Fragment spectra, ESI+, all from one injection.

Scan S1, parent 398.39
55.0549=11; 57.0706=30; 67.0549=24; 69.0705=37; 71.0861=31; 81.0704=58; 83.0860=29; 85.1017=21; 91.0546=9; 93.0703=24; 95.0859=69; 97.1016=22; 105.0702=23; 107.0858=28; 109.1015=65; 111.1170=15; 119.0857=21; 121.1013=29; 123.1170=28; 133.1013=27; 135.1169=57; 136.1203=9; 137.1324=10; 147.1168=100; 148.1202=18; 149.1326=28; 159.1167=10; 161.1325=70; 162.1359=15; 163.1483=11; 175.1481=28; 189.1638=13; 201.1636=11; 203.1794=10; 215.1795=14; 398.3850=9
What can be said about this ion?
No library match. No confident formula. Low-mass fragments fit 163.1483 C12H19+, 161.1325 C12H17+, 159.1167 C12H15+, 149.1326 C11H17+, 147.1168 C11H15+, 137.1324 C10H17+, 135.1169 C10H15+, 133.1013 C10H13+, 123.1170 C9H15+, 119.0857 C9H11+, 111.1170 C8H15+, 109.1015 C8H13+, 107.0858 C8H11+, 105.0702 C8H9+, 97.1016 C7H13+, 95.0859 C7H11+, 93.0703 C7H9+, 91.0546 C7H7+, 85.1017 C6H13+, 83.0860 C6H11+, 81.0704 C6H9+, 71.0861 C5H11+, 69.0705 C5H9+, 67.0549 C5H7+, 57.0706 C4H9+, 55.0549 C4H7+. Observed at 10.3 min.

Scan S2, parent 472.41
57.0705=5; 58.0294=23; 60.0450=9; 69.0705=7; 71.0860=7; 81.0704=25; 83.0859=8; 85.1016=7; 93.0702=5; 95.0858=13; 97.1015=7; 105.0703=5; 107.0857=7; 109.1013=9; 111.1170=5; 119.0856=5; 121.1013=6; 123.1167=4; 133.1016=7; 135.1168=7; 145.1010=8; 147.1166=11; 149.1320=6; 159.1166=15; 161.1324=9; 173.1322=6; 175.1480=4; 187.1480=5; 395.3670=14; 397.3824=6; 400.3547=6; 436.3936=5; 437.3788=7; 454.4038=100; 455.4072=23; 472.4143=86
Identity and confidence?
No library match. No confident formula. Low-mass fragments fit 173.1322 C13H17+, 161.1324 C12H17+, 159.1166 C12H15+, 147.1166 C11H15+, 145.1010 C11H13+, 135.1168 C10H15+, 133.1016 C10H13+, 109.1013 C8H13+, 107.0857 C8H11+, 105.0703 C8H9+, 97.1015 C7H13+, 95.0858 C7H11+, 85.1016 C6H13+, 83.0859 C6H11+, 81.0704 C6H9+, 71.0860 C5H11+, 69.0705 C5H9+, 60.0450 C2H6NO+, 58.0294 C2H4NO+, 57.0705 C4H9+. Observed at 10.3 min.

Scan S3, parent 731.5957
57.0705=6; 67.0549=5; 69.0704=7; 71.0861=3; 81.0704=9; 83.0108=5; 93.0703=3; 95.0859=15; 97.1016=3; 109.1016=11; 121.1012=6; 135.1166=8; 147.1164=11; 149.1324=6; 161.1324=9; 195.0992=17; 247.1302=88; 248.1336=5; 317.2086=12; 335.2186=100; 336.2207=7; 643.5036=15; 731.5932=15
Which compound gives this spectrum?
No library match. No confident formula. Low-mass fragments fit 161.1324 C12H17+, 149.1324 C11H17+, 135.1166 C10H15+, 109.1016 C8H13+, 95.0859 C7H11+, 81.0704 C6H9+, 69.0704 C5H9+, 67.0549 C5H7+, 57.0705 C4H9+. Observed at 10.3 min.

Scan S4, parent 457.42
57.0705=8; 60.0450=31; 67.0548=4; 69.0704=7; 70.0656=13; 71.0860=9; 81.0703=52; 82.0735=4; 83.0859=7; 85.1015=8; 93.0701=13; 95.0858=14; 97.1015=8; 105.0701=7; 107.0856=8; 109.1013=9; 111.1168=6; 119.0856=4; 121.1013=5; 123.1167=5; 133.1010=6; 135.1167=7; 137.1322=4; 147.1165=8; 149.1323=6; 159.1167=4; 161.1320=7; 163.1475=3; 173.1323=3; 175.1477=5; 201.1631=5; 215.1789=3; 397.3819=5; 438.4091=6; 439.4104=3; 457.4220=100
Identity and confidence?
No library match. No confident formula. Low-mass fragments fit 173.1323 C13H17+, 159.1167 C12H15+, 149.1323 C11H17+, 147.1165 C11H15+, 137.1322 C10H17+, 135.1167 C10H15+, 133.1010 C10H13+, 123.1167 C9H15+, 119.0856 C9H11+, 111.1168 C8H15+, 109.1013 C8H13+, 107.0856 C8H11+, 105.0701 C8H9+, 97.1015 C7H13+, 95.0858 C7H11+, 93.0701 C7H9+, 85.1015 C6H13+, 83.0859 C6H11+, 81.0703 C6H9+, 71.0860 C5H11+, 70.0656 C4H8N+, 69.0704 C5H9+, 67.0548 C5H7+, 60.0450 C2H6NO+, 57.0705 C4H9+. Commonly read as 70.0656 (proline immonium), though other structures fit. Observed at 10.3 min.

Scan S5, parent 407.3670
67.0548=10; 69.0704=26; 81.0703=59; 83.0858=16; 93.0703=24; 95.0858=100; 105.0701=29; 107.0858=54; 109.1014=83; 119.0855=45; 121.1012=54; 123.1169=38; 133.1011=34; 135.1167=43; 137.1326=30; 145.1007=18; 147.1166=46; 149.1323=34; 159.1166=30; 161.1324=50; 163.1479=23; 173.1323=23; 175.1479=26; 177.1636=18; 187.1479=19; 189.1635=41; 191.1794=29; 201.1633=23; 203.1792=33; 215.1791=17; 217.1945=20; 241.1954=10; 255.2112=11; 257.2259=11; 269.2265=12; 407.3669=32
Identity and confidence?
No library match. No confident formula. Low-mass fragments fit 173.1323 C13H17+, 163.1479 C12H19+, 161.1324 C12H17+, 159.1166 C12H15+, 149.1323 C11H17+, 147.1166 C11H15+, 137.1326 C10H17+, 135.1167 C10H15+, 133.1011 C10H13+, 123.1169 C9H15+, 119.0855 C9H11+, 109.1014 C8H13+, 107.0858 C8H11+, 105.0701 C8H9+, 95.0858 C7H11+, 93.0703 C7H9+, 83.0858 C6H11+, 81.0703 C6H9+, 69.0704 C5H9+, 67.0548 C5H7+. Observed at 10.3 min.

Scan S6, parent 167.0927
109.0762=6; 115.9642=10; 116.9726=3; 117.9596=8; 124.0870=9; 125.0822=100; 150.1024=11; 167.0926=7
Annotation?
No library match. No confident formula. Low-mass fragments fit 125.0822 C5H9N4+, 124.0870 C6H10N3+, 109.0762 C6H9N2+. Observed at 10.3 min.

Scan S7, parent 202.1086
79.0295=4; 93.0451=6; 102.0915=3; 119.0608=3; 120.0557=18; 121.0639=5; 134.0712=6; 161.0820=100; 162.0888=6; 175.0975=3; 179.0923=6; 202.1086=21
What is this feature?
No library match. No confident formula. Low-mass fragments fit 134.0712 C7H8N3+, 120.0557 C6H6N3+, 93.0451 C5H5N2+. Observed at 10.3 min.

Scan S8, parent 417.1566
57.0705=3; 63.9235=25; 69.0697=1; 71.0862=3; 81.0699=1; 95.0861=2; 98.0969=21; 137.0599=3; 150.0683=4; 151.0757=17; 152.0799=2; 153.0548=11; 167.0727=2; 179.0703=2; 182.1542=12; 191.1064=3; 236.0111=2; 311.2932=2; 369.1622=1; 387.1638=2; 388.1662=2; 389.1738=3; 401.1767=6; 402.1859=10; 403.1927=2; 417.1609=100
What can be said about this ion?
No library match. No confident formula. Low-mass fragments fit 153.0548 C8H9O3+, 98.0969 C6H12N+, 95.0861 C7H11+, 81.0699 C6H9+, 71.0862 C5H11+, 69.0697 C5H9+, 57.0705 C4H9+. Observed at 10.3 min.

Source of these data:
Organism: Euphorbiaceae
Acquired on: Q-Exactive Plus
Preparation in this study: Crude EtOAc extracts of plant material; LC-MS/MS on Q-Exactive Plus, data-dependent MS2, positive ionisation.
Setting: New Caledonia
Material: plant crude extract
Extract: ethyl acetate
Method: Q-Exactive Plus, ddMS2, positive mode
Study: New Caledonian Euphorbiaceae part2
Accession: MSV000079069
